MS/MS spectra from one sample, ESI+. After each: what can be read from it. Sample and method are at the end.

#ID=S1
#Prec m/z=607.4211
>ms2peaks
(85.028 100) C4H5O2+
(148.001 183)
(165.092 999) C10H13O2+
(165.137 53)
(166.094 76)
(209.111 71)
(249.226 60)
(251.206 46)
(253.226 63)
(304.140 46)
(309.243 55) C19H33O3+
(339.213 73) C19H31O5+
(352.178 65)
(364.931 48)
(367.265 48) C18H39O7+
(373.271 46) C24H37O3+
(431.389 350) C29H51O2+
(432.397 224)
(477.232 73)
(491.245 50)
(504.261 78)
(508.362 60)
(513.143 50)
(604.377 71)
(604.454 93)
(605.441 75)
(605.502 48)
(607.423 61) C35H59O8+ (precursor)
-> Best ion formula, uncertain: C35H59O8+. Observed at 564 s.

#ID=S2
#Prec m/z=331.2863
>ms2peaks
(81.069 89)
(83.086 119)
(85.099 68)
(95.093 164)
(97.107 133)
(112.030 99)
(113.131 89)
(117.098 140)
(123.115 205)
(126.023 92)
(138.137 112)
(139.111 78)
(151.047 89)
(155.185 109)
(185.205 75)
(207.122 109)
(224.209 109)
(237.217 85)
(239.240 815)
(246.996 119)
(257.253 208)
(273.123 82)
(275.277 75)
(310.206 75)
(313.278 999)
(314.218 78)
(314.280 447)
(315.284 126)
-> Best ion formula, uncertain: C19H39O4+. Much of the strong signal is not assigned to this ion. Observed at 567 s.

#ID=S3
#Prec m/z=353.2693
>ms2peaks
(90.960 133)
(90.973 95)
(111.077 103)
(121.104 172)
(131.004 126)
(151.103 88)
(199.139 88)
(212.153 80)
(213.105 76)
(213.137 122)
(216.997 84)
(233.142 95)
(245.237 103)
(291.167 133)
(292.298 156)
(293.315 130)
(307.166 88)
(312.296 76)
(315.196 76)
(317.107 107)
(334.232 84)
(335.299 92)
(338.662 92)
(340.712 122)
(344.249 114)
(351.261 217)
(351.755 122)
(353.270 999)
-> Best ion formula, uncertain: C21H37O4+. A better scan would help confirm this. Much of the strong signal is not assigned to this ion. Observed at 567 s.

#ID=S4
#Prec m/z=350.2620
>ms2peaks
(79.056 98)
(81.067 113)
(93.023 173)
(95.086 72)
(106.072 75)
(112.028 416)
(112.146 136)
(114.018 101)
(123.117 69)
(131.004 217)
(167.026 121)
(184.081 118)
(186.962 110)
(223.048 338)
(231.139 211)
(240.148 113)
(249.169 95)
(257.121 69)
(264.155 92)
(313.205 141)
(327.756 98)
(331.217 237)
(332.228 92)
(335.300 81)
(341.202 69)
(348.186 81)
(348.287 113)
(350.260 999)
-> Low-mass fragments fit 114.018 C4H4NO3+, 95.086 C7H11+, 79.056 C6H7+. Observed at 567 s.

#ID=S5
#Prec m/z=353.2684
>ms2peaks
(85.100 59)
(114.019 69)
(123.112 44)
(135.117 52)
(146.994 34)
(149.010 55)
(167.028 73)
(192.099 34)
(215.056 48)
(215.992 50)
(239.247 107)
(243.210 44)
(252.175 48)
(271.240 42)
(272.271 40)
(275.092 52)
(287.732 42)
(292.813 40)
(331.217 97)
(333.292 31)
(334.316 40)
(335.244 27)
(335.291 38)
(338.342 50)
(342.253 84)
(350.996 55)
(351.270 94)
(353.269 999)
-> Best ion formula, uncertain: C21H37O4+. A better scan would help confirm this. Observed at 568 s.

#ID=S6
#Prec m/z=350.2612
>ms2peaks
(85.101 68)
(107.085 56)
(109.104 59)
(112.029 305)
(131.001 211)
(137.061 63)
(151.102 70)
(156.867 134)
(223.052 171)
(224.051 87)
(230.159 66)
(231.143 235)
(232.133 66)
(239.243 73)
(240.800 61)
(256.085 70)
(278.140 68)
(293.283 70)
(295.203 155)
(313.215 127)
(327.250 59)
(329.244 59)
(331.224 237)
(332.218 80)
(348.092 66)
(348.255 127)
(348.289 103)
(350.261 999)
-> Low-mass fragments fit 85.101 C6H13+. Observed at 569 s.

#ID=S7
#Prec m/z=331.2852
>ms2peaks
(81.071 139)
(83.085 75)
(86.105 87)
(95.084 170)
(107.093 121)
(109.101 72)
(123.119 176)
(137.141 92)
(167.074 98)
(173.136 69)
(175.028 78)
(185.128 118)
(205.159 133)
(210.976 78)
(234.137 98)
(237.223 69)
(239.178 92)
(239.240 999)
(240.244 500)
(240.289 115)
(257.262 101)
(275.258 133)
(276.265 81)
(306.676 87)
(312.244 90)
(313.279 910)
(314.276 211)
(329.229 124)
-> The ion is C19H39O4+. Much of the strong signal is not assigned to this ion. Observed at 569 s.

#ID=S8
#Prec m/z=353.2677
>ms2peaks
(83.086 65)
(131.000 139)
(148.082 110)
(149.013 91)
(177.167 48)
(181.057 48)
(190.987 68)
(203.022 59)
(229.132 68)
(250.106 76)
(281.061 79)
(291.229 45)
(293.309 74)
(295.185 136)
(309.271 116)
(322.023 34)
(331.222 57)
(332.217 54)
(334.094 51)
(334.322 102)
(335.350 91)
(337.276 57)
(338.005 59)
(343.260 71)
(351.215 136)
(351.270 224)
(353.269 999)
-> Best ion formula, uncertain: C21H37O4+. A better scan would help confirm this. Observed at 570 s.

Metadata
Organism: Mus musculus
Acquired on: maXis
Preparation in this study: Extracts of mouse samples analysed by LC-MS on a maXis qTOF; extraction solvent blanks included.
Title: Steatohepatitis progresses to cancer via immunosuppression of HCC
Tags: HCC, NAFLD, NASH
